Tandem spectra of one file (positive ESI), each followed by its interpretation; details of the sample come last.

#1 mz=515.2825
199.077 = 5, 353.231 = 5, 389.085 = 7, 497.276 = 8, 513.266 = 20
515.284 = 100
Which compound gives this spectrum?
Ion formula C24H44NaO10+; adduct and structure open. A better scan would help confirm this. Retention time: 284 s.

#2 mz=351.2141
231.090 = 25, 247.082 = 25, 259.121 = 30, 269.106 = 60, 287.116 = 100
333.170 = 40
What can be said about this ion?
Best ion formula, uncertain: C18H32NaO5+. A better scan would help confirm this. Some main peaks are unassigned, so the spectrum may be mixed. Retention time: 312 s.

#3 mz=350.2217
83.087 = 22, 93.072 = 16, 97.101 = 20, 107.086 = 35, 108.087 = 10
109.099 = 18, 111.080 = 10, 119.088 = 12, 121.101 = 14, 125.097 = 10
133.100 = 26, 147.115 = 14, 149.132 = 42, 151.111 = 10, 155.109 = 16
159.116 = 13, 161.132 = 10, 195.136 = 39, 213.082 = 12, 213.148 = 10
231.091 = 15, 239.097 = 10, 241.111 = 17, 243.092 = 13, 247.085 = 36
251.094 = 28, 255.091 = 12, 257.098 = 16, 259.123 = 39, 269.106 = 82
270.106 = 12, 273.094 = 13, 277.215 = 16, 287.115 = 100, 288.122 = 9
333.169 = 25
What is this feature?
Low-mass fragments fit 159.116 C12H15+, 149.132 C11H17+, 133.100 C10H13+, 121.101 C9H13+, 107.086 C8H11+, 97.101 C7H13+. Retention time: 314 s.

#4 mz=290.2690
88.075 = 13 "C4H10NO+", 118.085 = 10 "C5H12NO2+", 242.248 = 100 "C15H32NO+", 243.253 = 14, 244.257 = 3
272.255 = 5, 290.269 = 46 "C16H36NO3+ (precursor)"
Best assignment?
Ion C16H36NO3+, likely [M+H]+ of C16H35NO3; structure open. Likely class: Organonitrogen compounds. Retention time: 350 s.
Structure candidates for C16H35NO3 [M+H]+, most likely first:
- 46% N,N-bis(2-hydroxyethyl)dodecan-1-amine oxide, CCCCCCCCCCCC[N+]([O-])(CCO)CCO
- 54% something else

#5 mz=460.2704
95.086 = 2, 107.086 = 4 "C8H11+", 119.086 = 5 "C9H11+", 133.100 = 3, 135.117 = 9 "C10H15+"
147.115 = 3, 149.132 = 2, 151.112 = 3, 163.147 = 3, 189.132 = 3
189.164 = 26 "C14H21+", 190.165 = 5, 191.144 = 3, 199.110 = 2, 203.140 = 3
207.175 = 49 "C14H23O+", 208.177 = 10, 213.128 = 5 "C15H17O+", 217.123 = 100 "C14H17O2+", 218.126 = 19
219.129 = 2, 227.143 = 2, 229.159 = 2, 231.138 = 12 "C15H19O2+", 232.139 = 2
233.155 = 2, 245.158 = 3, 249.148 = 6 "C15H21O3+", 287.200 = 2, 299.201 = 3
403.304 = 2, 421.311 = 12, 422.312 = 5, 439.322 = 12, 440.324 = 7
457.327 = 3
Annotation?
Best ion formula, uncertain: C26H38NO6+. Retention time: 382 s.

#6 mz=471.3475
109.103 = 5, 119.085 = 5 "C9H11+", 133.102 = 7 "C10H13+", 135.118 = 8 "C10H15+", 145.102 = 5 "C11H13+"
147.117 = 11 "C11H15+", 149.131 = 5, 161.135 = 6, 163.150 = 8, 187.148 = 6 "C14H19+"
189.164 = 33 "C14H21+", 190.169 = 6, 201.128 = 10 "C14H17O+", 203.141 = 7, 203.184 = 5
207.175 = 87 "C14H23O+", 208.177 = 13, 213.125 = 5, 213.166 = 5, 215.145 = 5
215.180 = 5 "C16H23+", 219.136 = 16, 227.145 = 4, 231.136 = 8, 232.144 = 4
245.154 = 100 "C16H21O2+", 246.157 = 24, 249.150 = 29 "C15H21O3+", 250.151 = 5, 263.166 = 12 "C16H23O3+"
264.169 = 6, 299.201 = 5 "C20H27O2+", 435.326 = 5 "C30H43O2+", 453.335 = 34 "C30H45O3+", 454.339 = 12
471.349 = 44 "C30H47O4+ (precursor)"
What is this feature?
Ion C30H47O4+, likely [M+H]+ of C30H46O4; structure open. Likely class: Prenol lipids. Retention time: 386 s.

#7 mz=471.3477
119.085 = 3 "C9H11+", 121.104 = 3, 133.101 = 4 "C10H13+", 135.117 = 9 "C10H15+", 145.100 = 3 "C11H13+"
147.118 = 6, 149.092 = 3, 149.131 = 3 "C11H17+", 161.097 = 3 "C11H13O+", 163.153 = 3
175.148 = 11 "C13H19+", 177.162 = 3, 179.143 = 3 "C12H19O+", 187.147 = 3 "C14H19+", 189.126 = 4 "C13H17O+"
189.166 = 16, 207.175 = 6 "C14H23O+", 217.160 = 10, 218.163 = 3, 227.180 = 4 "C17H23+"
231.174 = 3 "C16H23O+", 235.168 = 11 "C15H23O2+", 236.173 = 4, 245.154 = 4 "C16H21O2+", 253.204 = 3
271.207 = 8 "C19H27O+", 272.206 = 3, 317.209 = 6 "C20H29O3+", 407.333 = 6 "C29H43O+", 425.339 = 19 "C29H45O2+"
426.349 = 6 "C29H46O2+•", 427.351 = 5, 435.324 = 3 "C30H43O2+", 453.336 = 4 "C30H45O3+", 469.329 = 4
471.347 = 100 "C30H47O4+ (precursor)"
Best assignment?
Likely enoxolone, CC1(C(=O)O)CCC2(C)CCC3(C)C(=CC(=O)C4C5(C)CCC(O)C(C)(C)C5CCC43C)C2C1 (C30H46O4, [M+H]+). Likely class: Prenol lipids. Retention time: 433 s.
Structure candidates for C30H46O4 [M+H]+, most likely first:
- 82% enoxolone, CC1(C(=O)O)CCC2(C)CCC3(C)C(=CC(=O)C4C5(C)CCC(O)C(C)(C)C5CCC43C)C2C1
- 18% something else

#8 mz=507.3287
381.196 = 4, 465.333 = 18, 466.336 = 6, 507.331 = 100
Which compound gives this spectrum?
Best ion formula, uncertain: C27H48NaO7+. A better scan would help confirm this. Retention time: 462 s.

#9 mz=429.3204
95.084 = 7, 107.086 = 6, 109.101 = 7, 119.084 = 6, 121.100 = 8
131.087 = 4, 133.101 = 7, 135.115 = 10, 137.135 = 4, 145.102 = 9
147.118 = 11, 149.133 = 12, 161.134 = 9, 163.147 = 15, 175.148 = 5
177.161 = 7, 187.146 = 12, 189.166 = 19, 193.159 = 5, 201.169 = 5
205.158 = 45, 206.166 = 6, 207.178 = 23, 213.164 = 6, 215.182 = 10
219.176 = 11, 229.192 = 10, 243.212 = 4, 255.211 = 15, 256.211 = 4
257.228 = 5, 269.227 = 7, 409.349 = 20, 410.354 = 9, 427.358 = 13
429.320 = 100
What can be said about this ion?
Low-mass fragments fit 163.147 C12H19+, 149.133 C11H17+, 145.102 C11H13+, 133.101 C10H13+, 109.101 C8H13+, 107.086 C8H11+. Retention time: 476 s.

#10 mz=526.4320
89.060 = 58, 133.086 = 77, 134.091 = 29, 177.114 = 36, 327.202 = 100 "C14H31O8+"
What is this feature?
Best ion formula, uncertain: C27H60NO8+. Likely class: Organooxygen compounds. Retention time: 490 s.

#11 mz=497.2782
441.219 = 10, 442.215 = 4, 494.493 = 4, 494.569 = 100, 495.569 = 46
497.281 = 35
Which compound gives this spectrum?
Ion formula C28H43NaO4P+; adduct and structure open. Another ion of the same compound would help confirm this. Some main peaks are unassigned, so the spectrum may be mixed. Retention time: 505 s.

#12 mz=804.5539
86.097 = 9 "C5H12N+", 123.117 = 2, 146.982 = 86 "C2H5NaO4P+", 147.985 = 2, 164.991 = 5 "C2H7NaO5P+"
184.074 = 6, 263.237 = 5 "C18H31O+", 443.256 = 2, 465.242 = 6 "C25H38O6P+", 466.240 = 3
502.333 = 10, 524.313 = 4, 599.506 = 30, 600.513 = 13, 601.511 = 2
621.487 = 72, 622.490 = 31, 623.494 = 7, 745.479 = 66 "C41H71NaO8P+", 746.483 = 31
747.484 = 7, 804.554 = 100
What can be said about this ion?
Tentatively the lipid PC 36:4 (C44H80NO8P, [M+Na]+). Retention time: 555 s.

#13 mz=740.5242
306.279 = 100 "C20H36NO+", 307.283 = 20, 337.275 = 40 "C21H37O3+", 338.278 = 11, 339.283 = 2
601.519 = 16 "C39H69O4+", 602.523 = 6
What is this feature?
[M+H]+ of C41H74NO8P; probably LNAPE 18:2/N-18:2, CCCCCC=CCC=CCCCCCCCC(=O)NCCOP(=O)(O)OCC(O)COC(=O)CCCCCCCC=CCC=CCCCCC or a near isomer. Retention time: 570 s.
Structure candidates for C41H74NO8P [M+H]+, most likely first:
- 73% LNAPE 18:2/N-18:2, CCCCCC=CCC=CCCCCCCCC(=O)NCCOP(=O)(O)OCC(O)COC(=O)CCCCCCCC=CCC=CCCCCC
- 27% something else

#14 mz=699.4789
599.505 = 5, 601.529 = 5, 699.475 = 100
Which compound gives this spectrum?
Best ion formula, uncertain: C39H70O8P+. The selected precursor is its M+2 isotope peak. Retention time: 572 s.

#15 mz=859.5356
95.085 = 3, 109.103 = 3, 123.117 = 2, 137.130 = 2, 184.076 = 3
262.050 = 6, 263.238 = 6 "C18H31O+", 283.018 = 37, 284.002 = 3, 306.277 = 5
337.273 = 4, 573.487 = 5 "C37H65O4+", 574.497 = 5, 575.492 = 3, 577.522 = 3
599.404 = 2, 599.505 = 100 "C39H67O4+", 600.509 = 54 "C39H68O4+•", 601.515 = 10 "C39H69O4+", 745.485 = 5
746.488 = 3, 804.559 = 8, 856.506 = 5, 857.503 = 5, 859.532 = 3 "C45H80O13P+ (precursor)"
What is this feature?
Tentatively the lipid PI 36:4 (C45H79O13P, [M+H]+). Retention time: 577 s.

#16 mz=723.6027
306.280 = 25 "C20H36NO+", 307.276 = 4 "C19H35N2O+", 723.604 = 100 "C46H79N2O4+ (precursor)"
What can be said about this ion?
Best ion formula, uncertain: C46H79N2O4+. A better scan would help confirm this. Retention time: 578 s.

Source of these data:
Source given for the study: food metagenome
Acquired on: maXis
Sample: material: food; extract: ethanol-water; method: C18 reverse phase, positive ESI, maXis Impact HD
Title: GFOP - Food - Plate1-26;28
Keywords: Food, Global FoodOmics, GFOP, Beverage
